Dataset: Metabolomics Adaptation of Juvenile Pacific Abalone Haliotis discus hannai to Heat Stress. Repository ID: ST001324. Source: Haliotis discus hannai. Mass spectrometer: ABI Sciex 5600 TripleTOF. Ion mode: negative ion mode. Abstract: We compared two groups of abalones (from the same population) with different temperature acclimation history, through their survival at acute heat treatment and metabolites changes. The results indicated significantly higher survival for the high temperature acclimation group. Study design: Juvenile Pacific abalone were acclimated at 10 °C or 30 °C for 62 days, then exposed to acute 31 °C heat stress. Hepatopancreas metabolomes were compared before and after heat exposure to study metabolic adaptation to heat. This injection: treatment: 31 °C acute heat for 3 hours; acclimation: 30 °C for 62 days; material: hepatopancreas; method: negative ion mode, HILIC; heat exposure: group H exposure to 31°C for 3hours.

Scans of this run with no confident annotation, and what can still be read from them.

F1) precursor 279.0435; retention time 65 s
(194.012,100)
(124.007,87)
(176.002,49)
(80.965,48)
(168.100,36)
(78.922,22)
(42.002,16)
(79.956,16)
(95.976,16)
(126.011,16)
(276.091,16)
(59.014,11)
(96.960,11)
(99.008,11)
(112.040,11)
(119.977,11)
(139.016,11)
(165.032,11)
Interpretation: Candidate ion formulas, none certain: C12H11N2O4S-, score 0.85. Under C12H11N2O4S-: peaks explained: 176.002 C5H6NO4S-, 165.032 C7H5N2O3-, 139.016 C5H3N2O3-, 124.007 C2H6NO3S-, 119.977 C2H2NO3S-, 112.040 C5H6NO2-, 99.008 C4H3O3-, 96.960 HO4S-, 80.965 HO3S-, 59.014 C2H3O2-.

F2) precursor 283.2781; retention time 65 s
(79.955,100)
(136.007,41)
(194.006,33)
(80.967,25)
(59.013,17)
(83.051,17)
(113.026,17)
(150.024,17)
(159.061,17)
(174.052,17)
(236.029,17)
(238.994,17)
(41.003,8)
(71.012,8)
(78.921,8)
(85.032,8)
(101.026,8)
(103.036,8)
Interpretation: By mass alone: 59.013 C2H3O2-, 41.003 C2HO-.

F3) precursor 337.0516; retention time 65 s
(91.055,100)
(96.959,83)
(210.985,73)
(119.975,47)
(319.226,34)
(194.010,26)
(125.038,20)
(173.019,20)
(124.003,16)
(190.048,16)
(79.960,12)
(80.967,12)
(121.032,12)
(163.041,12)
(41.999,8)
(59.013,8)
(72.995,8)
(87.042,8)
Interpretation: By mass alone: 72.995 C2HO3-, 59.013 C2H3O2-.
